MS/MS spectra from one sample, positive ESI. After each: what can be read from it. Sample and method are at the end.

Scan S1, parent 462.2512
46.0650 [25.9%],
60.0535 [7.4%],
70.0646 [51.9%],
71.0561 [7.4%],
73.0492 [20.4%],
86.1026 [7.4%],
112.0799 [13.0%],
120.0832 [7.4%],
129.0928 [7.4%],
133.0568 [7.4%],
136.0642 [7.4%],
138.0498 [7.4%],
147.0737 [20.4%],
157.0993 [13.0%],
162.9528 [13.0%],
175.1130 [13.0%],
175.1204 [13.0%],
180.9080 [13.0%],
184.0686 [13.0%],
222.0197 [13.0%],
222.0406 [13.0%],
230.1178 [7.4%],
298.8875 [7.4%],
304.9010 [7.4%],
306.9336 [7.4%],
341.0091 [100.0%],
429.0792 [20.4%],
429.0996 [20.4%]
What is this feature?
Low-mass fragments fit 70.0646 C4H8N+, 46.0650 C2H8N+. The spectrum may be mixed. Observed at 545 s.

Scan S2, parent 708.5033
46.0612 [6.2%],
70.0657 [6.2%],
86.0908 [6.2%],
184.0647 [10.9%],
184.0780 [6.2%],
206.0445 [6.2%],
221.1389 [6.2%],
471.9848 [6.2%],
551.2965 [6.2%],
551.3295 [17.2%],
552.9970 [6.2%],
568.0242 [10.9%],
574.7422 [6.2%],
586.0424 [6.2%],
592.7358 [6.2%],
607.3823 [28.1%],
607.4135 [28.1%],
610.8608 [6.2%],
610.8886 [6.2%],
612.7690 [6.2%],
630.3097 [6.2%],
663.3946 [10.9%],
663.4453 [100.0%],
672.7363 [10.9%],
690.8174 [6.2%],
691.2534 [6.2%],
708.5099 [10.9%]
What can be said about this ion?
Mass differences fit C2H7N to 663.4453. Low-mass fragments fit 70.0657 C4H8N+. The spectrum may be mixed. Observed at 578 s.

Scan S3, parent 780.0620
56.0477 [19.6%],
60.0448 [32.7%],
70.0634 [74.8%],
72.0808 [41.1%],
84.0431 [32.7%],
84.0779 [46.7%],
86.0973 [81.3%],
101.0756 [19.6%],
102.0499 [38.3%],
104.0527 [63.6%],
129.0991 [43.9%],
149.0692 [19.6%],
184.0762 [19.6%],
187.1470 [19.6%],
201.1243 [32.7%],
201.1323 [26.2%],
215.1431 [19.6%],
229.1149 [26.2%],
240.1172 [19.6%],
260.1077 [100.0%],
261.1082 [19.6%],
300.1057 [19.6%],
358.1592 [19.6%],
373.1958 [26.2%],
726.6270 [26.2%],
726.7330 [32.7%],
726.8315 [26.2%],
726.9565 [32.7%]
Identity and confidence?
Low-mass fragments fit 86.0973 C5H12N+, 72.0808 C4H10N+, 60.0448 C2H6NO+. The spectrum may be mixed. Observed at 525 s.

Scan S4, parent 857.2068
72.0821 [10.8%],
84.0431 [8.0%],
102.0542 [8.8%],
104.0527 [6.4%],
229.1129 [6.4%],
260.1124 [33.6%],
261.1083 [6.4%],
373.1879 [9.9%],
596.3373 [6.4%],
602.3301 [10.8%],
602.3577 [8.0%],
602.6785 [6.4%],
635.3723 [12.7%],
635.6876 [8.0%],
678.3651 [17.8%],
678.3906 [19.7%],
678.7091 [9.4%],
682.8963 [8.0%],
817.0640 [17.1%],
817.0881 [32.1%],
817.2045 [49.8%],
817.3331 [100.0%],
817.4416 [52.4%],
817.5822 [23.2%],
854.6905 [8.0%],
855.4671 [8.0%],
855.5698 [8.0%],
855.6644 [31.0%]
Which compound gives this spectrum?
Low-mass fragments fit 102.0542 C4H8NO2+, 72.0821 C4H10N+. Observed at 523 s.

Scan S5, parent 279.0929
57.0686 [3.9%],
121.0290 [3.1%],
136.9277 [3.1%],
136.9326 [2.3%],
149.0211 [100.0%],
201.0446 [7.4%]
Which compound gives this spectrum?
Composition C18H16OP+; not identified further. Much of the strong signal is not assigned to this ion. Observed at 528 s.

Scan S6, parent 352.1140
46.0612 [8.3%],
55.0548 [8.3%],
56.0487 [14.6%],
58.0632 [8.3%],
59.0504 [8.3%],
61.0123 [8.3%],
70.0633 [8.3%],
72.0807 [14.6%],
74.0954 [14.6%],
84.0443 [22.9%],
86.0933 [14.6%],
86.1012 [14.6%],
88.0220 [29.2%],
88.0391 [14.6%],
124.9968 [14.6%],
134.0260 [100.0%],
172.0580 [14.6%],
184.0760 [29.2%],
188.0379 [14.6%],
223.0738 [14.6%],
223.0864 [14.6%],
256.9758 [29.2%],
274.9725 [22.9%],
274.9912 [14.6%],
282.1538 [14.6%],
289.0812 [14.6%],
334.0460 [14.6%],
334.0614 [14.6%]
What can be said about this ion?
Tentative formulas, best first: C16H19FN3O3S+ (score 0.83, explains 67%). Top candidate: [M+H]+ of C16H18FN3O3S. If C16H19FN3O3S+: assigned ions: 289.0812 C15H14FN2OS+, 223.0738 C15H11O2+, 188.0379 C7H10NO3S+, 172.0580 C8H11FNS+, 134.0260 C4H8NO2S+, 124.9968 C4HN2O3+, 88.0391 C3H6NO2+, 88.0220 C3H6NS+, 84.0443 C4H6NO+, 74.0954 C4H12N+, 72.0807 C4H10N+, 59.0504 C3H7O+, 56.0487 C3H6N+, 55.0548 C4H7+. Mass differences fit C5H7NO3 to 223.0738. Observed at 573 s.

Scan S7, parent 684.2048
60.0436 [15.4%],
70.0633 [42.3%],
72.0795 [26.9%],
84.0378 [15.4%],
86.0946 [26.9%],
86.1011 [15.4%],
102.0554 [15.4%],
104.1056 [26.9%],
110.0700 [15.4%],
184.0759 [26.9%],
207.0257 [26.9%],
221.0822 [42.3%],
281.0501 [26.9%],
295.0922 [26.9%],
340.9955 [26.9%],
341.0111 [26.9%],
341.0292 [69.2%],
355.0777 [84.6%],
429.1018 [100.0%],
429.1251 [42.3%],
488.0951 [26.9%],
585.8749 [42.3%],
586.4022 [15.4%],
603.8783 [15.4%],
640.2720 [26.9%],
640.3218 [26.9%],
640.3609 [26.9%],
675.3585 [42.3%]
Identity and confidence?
Low-mass fragments fit 104.1056 C5H14NO+, 102.0554 C4H8NO2+, 72.0795 C4H10N+, 60.0436 C2H6NO+. Observed at 539 s.

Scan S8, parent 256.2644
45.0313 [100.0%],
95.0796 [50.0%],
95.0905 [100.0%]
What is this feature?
Best ion formula, uncertain: C16H34NO+. This scan alone may not settle the call. Much of the strong signal is not assigned to this ion. The spectrum may be mixed. Observed at 580 s.

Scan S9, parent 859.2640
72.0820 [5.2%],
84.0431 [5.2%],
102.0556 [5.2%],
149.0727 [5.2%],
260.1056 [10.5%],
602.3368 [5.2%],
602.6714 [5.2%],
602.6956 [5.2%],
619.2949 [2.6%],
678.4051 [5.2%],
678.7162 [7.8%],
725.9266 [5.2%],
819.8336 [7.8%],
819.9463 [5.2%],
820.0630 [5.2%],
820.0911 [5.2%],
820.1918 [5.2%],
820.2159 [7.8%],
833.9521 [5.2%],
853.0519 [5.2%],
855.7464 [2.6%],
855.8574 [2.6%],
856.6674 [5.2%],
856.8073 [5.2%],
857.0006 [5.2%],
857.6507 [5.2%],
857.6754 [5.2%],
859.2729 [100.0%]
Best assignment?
Low-mass fragments fit 102.0556 C4H8NO2+, 72.0820 C4H10N+. The spectrum may be mixed. Observed at 521 s.

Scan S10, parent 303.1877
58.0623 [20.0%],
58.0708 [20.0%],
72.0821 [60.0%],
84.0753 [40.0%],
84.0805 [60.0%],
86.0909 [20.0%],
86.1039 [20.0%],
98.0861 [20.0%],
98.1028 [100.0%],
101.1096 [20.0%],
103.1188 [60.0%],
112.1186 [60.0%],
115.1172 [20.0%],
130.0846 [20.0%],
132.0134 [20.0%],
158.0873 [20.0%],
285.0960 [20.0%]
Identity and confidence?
Low-mass fragments fit 84.0805 C5H10N+, 72.0821 C4H10N+. Observed at 533 s.

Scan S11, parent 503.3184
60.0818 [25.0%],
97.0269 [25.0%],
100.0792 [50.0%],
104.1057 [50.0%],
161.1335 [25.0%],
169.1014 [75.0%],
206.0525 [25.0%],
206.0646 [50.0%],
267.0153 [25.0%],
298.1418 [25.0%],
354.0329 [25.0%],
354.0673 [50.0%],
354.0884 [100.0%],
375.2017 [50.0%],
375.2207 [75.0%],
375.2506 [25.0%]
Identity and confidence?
Low-mass fragments fit 169.1014 C13H13+, 104.1057 C5H14NO+, 60.0818 C3H10N+. Observed at 524 s.

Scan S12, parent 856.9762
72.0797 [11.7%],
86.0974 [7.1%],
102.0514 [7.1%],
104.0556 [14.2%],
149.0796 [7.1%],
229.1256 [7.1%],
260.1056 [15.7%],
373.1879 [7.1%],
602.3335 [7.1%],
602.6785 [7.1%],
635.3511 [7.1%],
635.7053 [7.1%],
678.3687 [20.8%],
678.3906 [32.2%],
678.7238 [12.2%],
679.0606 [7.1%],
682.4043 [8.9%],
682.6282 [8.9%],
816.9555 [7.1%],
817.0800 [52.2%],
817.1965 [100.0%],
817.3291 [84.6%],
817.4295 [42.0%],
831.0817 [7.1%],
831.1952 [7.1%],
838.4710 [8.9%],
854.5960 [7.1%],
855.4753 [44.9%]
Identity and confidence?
Low-mass fragments fit 86.0974 C5H12N+, 72.0797 C4H10N+. Observed at 523 s.

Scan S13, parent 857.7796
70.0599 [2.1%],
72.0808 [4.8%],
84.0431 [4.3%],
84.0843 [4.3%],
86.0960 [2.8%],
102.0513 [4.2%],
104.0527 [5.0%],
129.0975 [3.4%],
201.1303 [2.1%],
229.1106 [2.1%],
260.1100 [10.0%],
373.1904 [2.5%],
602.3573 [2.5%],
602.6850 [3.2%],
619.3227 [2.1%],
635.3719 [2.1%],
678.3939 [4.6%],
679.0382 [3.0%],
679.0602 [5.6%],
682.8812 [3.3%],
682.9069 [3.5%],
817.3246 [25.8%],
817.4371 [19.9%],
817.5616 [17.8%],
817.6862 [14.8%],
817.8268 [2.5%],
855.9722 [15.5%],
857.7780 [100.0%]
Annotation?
Low-mass fragments fit 86.0960 C5H12N+, 72.0808 C4H10N+. Observed at 526 s.

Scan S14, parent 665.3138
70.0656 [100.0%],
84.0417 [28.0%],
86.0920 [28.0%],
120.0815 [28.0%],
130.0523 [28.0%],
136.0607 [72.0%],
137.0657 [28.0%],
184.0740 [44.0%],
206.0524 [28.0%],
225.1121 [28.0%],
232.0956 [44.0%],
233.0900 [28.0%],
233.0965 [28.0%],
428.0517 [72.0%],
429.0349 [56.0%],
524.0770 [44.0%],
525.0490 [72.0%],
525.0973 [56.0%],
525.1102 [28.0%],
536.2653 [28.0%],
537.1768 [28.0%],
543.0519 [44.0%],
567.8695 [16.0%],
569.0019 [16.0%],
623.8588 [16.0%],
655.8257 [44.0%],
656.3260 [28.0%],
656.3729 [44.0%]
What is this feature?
Low-mass fragments fit 120.0815 C8H10N+, 70.0656 C4H8N+. The spectrum may be mixed. Observed at 564 s.

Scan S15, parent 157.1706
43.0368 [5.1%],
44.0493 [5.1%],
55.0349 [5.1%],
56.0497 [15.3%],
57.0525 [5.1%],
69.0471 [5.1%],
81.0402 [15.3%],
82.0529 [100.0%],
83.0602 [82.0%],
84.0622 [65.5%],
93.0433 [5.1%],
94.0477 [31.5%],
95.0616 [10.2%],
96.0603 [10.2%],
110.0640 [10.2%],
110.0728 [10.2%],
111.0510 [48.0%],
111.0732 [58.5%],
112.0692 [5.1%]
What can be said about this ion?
Low-mass fragments fit 56.0497 C3H6N+, 44.0493 C2H6N+. The spectrum may be mixed. Observed at 584 s.

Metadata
Organism: Homo sapiens
MS platform: ABI Sciex 6600 TripleTOF
Sample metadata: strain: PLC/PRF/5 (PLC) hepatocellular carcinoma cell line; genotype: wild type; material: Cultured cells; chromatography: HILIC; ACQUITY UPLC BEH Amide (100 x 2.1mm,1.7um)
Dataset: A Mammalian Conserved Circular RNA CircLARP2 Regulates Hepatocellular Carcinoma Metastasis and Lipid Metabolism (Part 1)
